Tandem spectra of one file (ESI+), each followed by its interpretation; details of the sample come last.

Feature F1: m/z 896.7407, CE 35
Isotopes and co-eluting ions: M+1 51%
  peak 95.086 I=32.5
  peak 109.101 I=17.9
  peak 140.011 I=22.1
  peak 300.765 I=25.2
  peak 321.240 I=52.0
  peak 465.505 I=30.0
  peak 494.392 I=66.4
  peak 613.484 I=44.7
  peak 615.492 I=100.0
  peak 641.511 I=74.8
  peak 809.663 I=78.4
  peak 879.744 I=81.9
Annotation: Best ion formula, uncertain: C55H100NaO7+. The selected precursor is its M+1 isotope peak. Observed at 11.1 min.

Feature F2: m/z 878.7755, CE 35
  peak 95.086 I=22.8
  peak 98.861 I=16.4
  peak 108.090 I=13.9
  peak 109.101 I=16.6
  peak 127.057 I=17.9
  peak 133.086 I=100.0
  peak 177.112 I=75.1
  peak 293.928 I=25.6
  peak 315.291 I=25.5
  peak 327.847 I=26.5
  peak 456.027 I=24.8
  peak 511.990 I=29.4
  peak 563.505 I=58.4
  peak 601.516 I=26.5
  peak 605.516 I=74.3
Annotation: Fragments with one fitting formula: 109.101 C8H13+, 95.086 C7H11+. Observed at 11.1 min.

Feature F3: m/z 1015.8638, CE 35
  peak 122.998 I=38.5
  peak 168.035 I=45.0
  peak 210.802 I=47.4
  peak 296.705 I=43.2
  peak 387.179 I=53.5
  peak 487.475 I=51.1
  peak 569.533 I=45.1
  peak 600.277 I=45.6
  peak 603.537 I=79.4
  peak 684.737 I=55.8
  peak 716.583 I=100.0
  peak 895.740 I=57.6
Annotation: Best ion formula, uncertain: C62H115N2O8+. Another ion of the same compound would help confirm this. Observed at 11.1 min.

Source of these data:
Species: Homo sapiens
Mass spectrometer: Obitrap ID-X Tribrid
Study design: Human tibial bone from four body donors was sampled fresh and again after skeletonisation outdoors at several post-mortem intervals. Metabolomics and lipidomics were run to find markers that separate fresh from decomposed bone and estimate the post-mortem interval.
Sample metadata: decomposition stage: Fresh; clinical group: deceased body donor; time: 2-10 days (fresh, pre-placement); method: reversed-phase C18, positive ESI, lipidomics; material: tibial bone
Study: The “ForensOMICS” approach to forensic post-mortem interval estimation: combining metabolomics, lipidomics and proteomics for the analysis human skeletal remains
